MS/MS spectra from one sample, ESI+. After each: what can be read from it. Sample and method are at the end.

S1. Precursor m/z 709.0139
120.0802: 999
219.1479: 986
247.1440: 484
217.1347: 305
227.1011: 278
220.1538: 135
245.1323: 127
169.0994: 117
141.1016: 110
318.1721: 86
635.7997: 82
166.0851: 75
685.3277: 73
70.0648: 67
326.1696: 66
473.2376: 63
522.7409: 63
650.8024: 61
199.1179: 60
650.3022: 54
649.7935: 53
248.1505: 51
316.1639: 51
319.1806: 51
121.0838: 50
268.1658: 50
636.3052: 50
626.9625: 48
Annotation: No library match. No formula scored well. Small ions: 70.0648 C4H8N+. Retention 5.9 min.

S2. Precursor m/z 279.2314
95.0848: 999 (C7H11+ (C11H20O2 lost))
109.1005: 664 (C8H13+ (C10H18O2 lost))
81.0703: 536 (C6H9+ (C12H22O2 lost))
67.0554: 239
123.1158: 195 (C9H15+ (C9H16O2 lost))
121.1030: 105
107.0855: 98 (C8H11+ (C10H20O2 lost))
79.0550: 96 (C6H7+)
93.0708: 94 (C7H9+ (C11H22O2 lost))
137.1328: 85 (C10H17+ (C8H14O2 lost))
131.0846: 78 (C10H11+ (C8H20O2 lost))
135.1172: 75 (C10H15+ (C8H16O2 lost))
82.0739: 74
279.2299: 73 (C18H31O2+ precursor)
105.0687: 70
96.0904: 62
147.1126: 60
83.0860: 59 (C6H11+ (C12H20O2 lost))
133.1015: 57 (C10H13+ (C8H18O2 lost))
145.1032: 57
91.0553: 50
119.0868: 49
173.1315: 46
163.1456: 43
97.0639: 42 (C6H9O+ (C12H22O lost))
175.1546: 36
187.1498: 33
Annotation: Likely the lipid FA 18:3 (C18H30O2, [M+H]+). Estimated probability 0.81. Retention 6.9 min.

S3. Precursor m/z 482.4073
133.0860: 999
283.1738: 816 (C12H27O7+ (C13H29N lost))
89.0604: 753
134.0914: 230
Annotation: Ion C25H56NO7+, likely [M+NH4]+ of C25H52O7; structure open. This scan alone may not settle the call. Estimated probability 0.75. Retention 8.2 min.
Structure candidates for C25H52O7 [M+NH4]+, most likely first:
  CCCCCCCCCCCCCOCCOCCOCCOCCOCCOCCO (0.36)
  other (0.64)

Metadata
Source given for the study: food fermentation metagenome
Acquired on: maXis
Study design: Untargeted metabolomics of a wide range of commercial cheeses from the Global FoodOmics project, extracted with ethanol. The design compares cheese types and styles, with blanks and standards as controls.
Preparation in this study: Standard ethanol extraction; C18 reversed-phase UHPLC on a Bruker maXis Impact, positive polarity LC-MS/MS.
Run details: extract: ethanol; food category: Cheese_cow_soft_not_bloomy; material: washed cheese; method: C18 RP-UHPLC, positive, maXis Impact
Dataset: GFOP - Food - Plate7 cheese
